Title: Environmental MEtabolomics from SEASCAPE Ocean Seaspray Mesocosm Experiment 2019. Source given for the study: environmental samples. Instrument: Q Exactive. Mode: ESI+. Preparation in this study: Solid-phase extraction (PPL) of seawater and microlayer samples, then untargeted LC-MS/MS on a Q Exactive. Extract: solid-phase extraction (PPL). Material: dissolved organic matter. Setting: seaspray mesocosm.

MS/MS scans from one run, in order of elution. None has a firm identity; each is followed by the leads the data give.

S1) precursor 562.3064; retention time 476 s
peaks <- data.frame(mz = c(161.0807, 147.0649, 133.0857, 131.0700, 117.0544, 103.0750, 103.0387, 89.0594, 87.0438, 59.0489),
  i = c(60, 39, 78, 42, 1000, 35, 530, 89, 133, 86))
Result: [M+NH4]+ of C23H44O14; best candidate, uncertain: COC(=O)COCCOCCOCCOCCOCCOCCOCCOCCOCCOCC(=O)O. (p = 0.63).
Candidates for C23H44O14 [M+NH4]+, with the chance of each: COC(=O)COCCOCCOCCOCCOCCOCCOCCOCCOCCOCC(=O)O, p=0.63; something else, p=0.37
Fragment ions: 161.0807: C7H13O4+; 133.0857: C6H13O3+; 131.0700: C6H11O3+; 117.0544: C5H9O3+; 103.0387: C4H7O3+; 89.0594: C4H9O2+; 87.0438: C4H7O2+; 59.0489: C3H7O+

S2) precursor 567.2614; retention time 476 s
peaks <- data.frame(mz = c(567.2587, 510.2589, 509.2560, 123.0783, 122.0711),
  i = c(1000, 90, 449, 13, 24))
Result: [M+Na]+ of C23H44O14; best candidate, uncertain: COC(=O)COCCOCCOCCOCCOCCOCCOCCOCCOCCOCC(=O)O. This ion alone may not settle the call. (p = 0.57).
Fragment ions: 567.2587: precursor; 509.2560: C21H42NaO12+ loss of C2H2O2

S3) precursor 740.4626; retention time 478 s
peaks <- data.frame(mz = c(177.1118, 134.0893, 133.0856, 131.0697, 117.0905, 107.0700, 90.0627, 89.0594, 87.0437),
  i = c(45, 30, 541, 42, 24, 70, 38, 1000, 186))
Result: [M+NH4]+ of C32H66O17, probably HO-PEG16-OH, OCCOCCOCCOCCOCCOCCOCCOCCOCCOCCOCCOCCOCCOCCOCCOCCO. Class: Organooxygen compounds. (p = 0.84).
Candidates for C32H66O17 [M+NH4]+, with the chance of each: HO-PEG16-OH, OCCOCCOCCOCCOCCOCCOCCOCCOCCOCCOCCOCCOCCOCCOCCOCCO, p=0.84; something else, p=0.16
Fragment ions: 177.1118: C8H17O4+ (*CCOCCOCCOCCO); 133.0856: C6H13O3+ (*CCOCCOCCO); 131.0697: C6H11O3+; 107.0700: C4H11O3+ (*OCCOCCO); 89.0594: C4H9O2+ (*CCOCCO); 87.0437: C4H7O2+

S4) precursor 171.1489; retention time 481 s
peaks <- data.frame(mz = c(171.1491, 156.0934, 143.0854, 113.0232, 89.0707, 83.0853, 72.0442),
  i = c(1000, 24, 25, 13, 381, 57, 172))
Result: Likely formula C9H18N2O ([M+H]+, ion C9H19N2O+). (p = 0.89).
Candidates for C9H18N2O [M+H]+, with the chance of each: 3-Cyclohexyl-1,1-dimethylurea, CN(C)C(=O)NC1CCCCC1, p=0.28; something else, p=0.72
Fragment ions: 171.1491: precursor; 89.0707: C3H9N2O+ loss of C6H10; 83.0853: C6H11+ loss of C3H8N2O; 72.0442: C3H6NO+ loss of C6H13N

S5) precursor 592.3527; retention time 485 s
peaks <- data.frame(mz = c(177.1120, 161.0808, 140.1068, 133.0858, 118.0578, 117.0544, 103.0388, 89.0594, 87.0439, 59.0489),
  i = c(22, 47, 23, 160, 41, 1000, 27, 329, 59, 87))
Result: [M+NH4]+ of C25H50O14, probably COC(=O)COCCOCCOCCOCCOCCOCCOCCOCCOCCOCCOCCO. Class: Carboxylic acids and derivatives. (p = 0.73).
Candidates for C25H50O14 [M+NH4]+, with the chance of each: COC(=O)COCCOCCOCCOCCOCCOCCOCCOCCOCCOCCOCCO, p=0.73; something else, p=0.27
Fragment ions: 161.0808: C7H13O4+; 133.0858: C6H13O3+ (*CCOCCOCCO); 117.0544: C5H9O3+; 89.0594: C4H9O2+ (*CCOCCO); 87.0439: C4H7O2+; 59.0489: C3H7O+

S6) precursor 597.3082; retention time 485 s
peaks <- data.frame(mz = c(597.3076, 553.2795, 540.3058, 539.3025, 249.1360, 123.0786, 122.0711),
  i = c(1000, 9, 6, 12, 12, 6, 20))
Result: The ion is C25H50NaO14+. This ion alone may not settle the call.

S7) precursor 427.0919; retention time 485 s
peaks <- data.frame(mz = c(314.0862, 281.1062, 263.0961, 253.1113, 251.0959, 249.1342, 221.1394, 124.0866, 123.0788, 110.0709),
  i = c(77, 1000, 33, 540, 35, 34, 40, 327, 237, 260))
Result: By mass alone: 124.0866 C6H10N3+, 110.0709 C5H8N3+. Possible markers: 110.0709 (histidine immonium). Tentative formulas, best first: C16H19N4O8S+ (98% of fragment height). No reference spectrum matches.

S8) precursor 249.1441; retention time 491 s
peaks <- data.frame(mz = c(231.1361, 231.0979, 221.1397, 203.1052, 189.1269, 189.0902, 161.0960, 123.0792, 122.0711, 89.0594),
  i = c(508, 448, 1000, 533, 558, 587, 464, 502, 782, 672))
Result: Best ion formula, uncertain: C10H21N2O5+. This scan alone may not settle the call.
